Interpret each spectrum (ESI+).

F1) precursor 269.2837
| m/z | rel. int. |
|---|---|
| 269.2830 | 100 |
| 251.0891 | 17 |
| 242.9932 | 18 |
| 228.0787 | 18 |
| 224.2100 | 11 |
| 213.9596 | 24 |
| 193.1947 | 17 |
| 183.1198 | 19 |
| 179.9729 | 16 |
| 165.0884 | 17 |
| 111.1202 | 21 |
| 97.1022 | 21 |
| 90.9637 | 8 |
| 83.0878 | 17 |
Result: Best ion formula, uncertain: C18H37O+. tR 2.8 min.

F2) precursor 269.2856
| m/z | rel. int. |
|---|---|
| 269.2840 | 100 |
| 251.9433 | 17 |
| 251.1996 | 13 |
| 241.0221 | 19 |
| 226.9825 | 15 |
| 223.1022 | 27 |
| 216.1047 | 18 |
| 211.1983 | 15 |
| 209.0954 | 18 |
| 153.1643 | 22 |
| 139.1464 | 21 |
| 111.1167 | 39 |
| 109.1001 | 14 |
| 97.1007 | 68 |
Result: Best ion formula, uncertain: C18H37O+. A better scan would help confirm this. tR 2.9 min.

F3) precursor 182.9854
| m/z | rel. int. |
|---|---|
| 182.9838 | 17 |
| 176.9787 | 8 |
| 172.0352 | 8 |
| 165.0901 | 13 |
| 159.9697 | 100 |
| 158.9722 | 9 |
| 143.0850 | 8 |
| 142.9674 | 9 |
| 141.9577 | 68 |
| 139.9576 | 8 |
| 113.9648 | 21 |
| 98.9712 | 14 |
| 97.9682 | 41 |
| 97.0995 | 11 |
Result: Likely inorganic or metal-containing ion. Confidence 0.80. tR 2.9 min.

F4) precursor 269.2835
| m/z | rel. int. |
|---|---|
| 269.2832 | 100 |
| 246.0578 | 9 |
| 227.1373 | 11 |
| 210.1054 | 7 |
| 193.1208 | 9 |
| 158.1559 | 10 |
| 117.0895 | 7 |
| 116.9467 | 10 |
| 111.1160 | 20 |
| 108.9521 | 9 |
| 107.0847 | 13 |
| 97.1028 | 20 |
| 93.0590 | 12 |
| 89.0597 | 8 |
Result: A weak lead: FOH 18:1, C18H36O, [M+H]+. tR 2.9 min.

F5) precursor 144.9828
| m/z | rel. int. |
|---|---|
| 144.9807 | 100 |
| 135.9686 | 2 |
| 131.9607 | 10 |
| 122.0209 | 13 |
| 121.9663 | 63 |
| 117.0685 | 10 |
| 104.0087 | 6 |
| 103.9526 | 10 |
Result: Probably not a sample metabolite as such: iron adduct ion, FeC3H7NO2+. A better scan would help confirm this. Confidence 0.94. tR 3.0 min.

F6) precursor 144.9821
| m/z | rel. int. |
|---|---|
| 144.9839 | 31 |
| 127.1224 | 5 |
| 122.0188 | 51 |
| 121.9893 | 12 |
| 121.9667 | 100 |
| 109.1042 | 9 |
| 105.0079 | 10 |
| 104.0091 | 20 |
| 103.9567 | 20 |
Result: Likely inorganic or metal-containing ion. Confidence 0.80. tR 2.9 min.

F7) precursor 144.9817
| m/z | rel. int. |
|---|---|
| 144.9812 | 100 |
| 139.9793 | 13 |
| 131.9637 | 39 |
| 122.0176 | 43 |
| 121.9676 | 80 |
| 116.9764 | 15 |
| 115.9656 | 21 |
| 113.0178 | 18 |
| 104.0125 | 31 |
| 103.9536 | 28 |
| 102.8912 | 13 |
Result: Probably not a sample metabolite as such: iron adduct ion, FeC3H7NO2+. Confidence 0.96. tR 2.9 min.

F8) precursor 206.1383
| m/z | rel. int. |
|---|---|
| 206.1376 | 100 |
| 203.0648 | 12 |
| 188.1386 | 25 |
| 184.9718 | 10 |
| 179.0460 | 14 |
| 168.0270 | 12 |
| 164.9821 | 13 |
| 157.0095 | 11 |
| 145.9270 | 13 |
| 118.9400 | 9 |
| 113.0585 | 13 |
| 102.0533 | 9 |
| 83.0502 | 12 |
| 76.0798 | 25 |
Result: Best ion formula, uncertain: C9H20NO4+. tR 3.0 min.

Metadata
Organism or sample type: Homo sapiens
Instrument: maXis
Extract: methanol-water (4:1)
Method: C18 reverse phase, ESI positive, maXis
Material: saliva
Dataset: Children Saliva
